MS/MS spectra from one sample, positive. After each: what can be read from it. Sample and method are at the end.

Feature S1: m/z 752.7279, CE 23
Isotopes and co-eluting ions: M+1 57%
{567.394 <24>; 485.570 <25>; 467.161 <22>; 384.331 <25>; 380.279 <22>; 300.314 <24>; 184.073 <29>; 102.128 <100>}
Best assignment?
Best ion formula, uncertain: C51H94NO2+. A better scan would help confirm this. Some main peaks are unassigned, so the spectrum may be mixed. RT = 739 s

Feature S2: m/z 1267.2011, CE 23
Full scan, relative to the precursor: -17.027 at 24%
{1257.297 <6>; 986.098 <5> "C69H141O+"; 370.355 <54>; 369.351 <100> "C27H45+"; 274.966 <5>; 132.085 <4>}
What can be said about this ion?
Best ion formula, uncertain: C86H156NO4+. This ion alone may not settle the call. (p = 0.82). RT = 737 s

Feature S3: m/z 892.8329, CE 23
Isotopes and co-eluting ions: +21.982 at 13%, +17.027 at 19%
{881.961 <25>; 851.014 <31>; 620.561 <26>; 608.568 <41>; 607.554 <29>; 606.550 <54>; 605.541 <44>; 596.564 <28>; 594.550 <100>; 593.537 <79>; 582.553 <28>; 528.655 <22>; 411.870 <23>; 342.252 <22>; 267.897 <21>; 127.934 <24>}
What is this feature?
Best ion formula, uncertain: C56H110NO6+. RT = 737 s

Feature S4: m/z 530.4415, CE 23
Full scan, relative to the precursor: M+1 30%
{369.300 <93> "C22H41O4+ (C8H19NO2 lost)"; 275.170 <35>; 266.176 <100> "C15H24NO3+"; 255.906 <32>; 191.989 <32>; 140.855 <35>; 70.025 <33>}
What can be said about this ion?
Best ion formula, uncertain: C30H60NO6+. (p = 0.52). RT = 740 s

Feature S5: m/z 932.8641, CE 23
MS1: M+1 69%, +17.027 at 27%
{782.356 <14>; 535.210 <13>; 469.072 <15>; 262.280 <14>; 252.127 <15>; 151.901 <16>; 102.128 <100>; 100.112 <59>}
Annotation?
Best ion formula, uncertain: C59H114NO6+. (p = 0.82). RT = 740 s

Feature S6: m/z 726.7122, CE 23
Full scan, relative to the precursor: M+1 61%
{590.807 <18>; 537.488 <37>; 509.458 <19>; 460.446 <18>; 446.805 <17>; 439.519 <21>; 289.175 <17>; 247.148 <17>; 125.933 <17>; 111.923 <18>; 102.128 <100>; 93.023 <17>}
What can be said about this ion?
Best ion formula, uncertain: C49H92NO2+. A better scan would help confirm this. RT = 736 s

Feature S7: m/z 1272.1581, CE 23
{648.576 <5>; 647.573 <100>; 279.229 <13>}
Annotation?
Best ion formula, uncertain: C86H152NaO4+. Some main peaks are unassigned, so the spectrum may be mixed. RT = 736 s

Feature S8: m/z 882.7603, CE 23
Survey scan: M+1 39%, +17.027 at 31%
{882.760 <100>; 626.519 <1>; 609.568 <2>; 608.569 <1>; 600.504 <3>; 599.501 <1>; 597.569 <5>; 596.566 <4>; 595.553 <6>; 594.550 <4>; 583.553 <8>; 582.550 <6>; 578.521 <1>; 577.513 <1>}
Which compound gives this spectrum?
Ion formula C55H102NaO6+; adduct and structure open. The selected precursor is its M+1 isotope peak. RT = 739 s

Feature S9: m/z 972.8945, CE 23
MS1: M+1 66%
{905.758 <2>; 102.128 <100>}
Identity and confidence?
Ion formula C62H118NO6+; adduct and structure open. A better scan would help confirm this. (p = 0.91). RT = 741 s

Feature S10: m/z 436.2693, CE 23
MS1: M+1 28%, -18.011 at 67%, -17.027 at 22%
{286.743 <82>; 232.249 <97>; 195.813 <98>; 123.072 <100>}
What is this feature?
Best ion formula, uncertain: C24H38NO6+. Some main peaks are unassigned, so the spectrum may be mixed. RT = 738 s

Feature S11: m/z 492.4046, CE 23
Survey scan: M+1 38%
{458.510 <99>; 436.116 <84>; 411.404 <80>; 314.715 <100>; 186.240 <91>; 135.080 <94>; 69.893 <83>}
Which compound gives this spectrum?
Best ion formula, uncertain: C30H54NO4+. A better scan would help confirm this. Some main peaks are unassigned, so the spectrum may be mixed. RT = 735 s

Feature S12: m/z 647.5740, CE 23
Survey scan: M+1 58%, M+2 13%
{647.574 <100> "C43H76NaO2+ (precursor)"; 369.352 <6> "C27H45+"; 279.229 <35> "C16H32NaO2+"; 246.139 <1>; 208.900 <1>; 75.054 <1>}
What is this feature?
[M+Na]+ of C43H76O2; a weak lead is Cholesteryl palmitate, CCCCCCCCCCCCCCCC(=O)OC1CCC2(C)C(=CCC3C2CCC2(C)C(C(C)CCCC(C)C)CCC32)C1 or something close to it. (p = 0.52). RT = 734 s.
Structure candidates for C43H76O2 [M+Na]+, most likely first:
  Cholesteryl palmitate, CCCCCCCCCCCCCCCC(=O)OC1CCC2(C)C(=CCC3C2CCC2(C)C(C(C)CCCC(C)C)CCC32)C1 36%
  none of these 64%

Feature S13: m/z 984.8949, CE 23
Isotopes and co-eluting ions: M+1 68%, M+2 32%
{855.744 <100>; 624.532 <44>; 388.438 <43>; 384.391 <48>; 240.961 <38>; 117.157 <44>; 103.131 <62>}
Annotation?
Best ion formula, uncertain: C63H118NO6+. RT = 736 s

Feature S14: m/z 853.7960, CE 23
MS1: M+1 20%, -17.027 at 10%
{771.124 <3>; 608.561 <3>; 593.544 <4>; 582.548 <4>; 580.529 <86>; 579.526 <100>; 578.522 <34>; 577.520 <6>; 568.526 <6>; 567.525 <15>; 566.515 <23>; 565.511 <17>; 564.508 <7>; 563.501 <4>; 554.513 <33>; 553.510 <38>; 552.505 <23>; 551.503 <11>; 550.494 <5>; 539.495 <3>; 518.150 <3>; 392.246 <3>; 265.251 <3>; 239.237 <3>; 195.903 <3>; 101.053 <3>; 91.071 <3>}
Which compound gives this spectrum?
Ion formula C52H105N2O6+; adduct and structure open. This ion alone may not settle the call. RT = 735 s

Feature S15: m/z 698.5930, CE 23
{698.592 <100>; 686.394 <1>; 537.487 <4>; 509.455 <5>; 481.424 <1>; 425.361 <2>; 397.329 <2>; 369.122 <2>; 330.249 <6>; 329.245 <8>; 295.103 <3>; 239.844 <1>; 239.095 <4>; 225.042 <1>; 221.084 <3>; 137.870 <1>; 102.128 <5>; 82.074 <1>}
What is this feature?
Best ion formula, uncertain: C47H78NaO2+. The selected precursor is its M+1 isotope peak. The spectrum may be mixed. RT = 735 s

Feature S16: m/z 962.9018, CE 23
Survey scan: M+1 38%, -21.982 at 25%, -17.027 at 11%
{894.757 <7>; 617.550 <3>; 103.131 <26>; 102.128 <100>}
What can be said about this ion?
Best ion formula, uncertain: C61H118NO6+. The selected precursor is its M+2 isotope peak. (p = 0.76). RT = 738 s

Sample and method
Organism: Homo sapiens
Mass spectrometer: Thermo Orbitrap Exploris 240
This injection: material: cultured fibroblast cells; time: 48 hours post infection; treatment: HCMV infection (TB40/E-GFP); strain: HFF-hTERT fibroblasts; chromatography: Reversed phase; Phenomenex Kinetex C18 (100 x 2.1mm,2.6um)
Dataset: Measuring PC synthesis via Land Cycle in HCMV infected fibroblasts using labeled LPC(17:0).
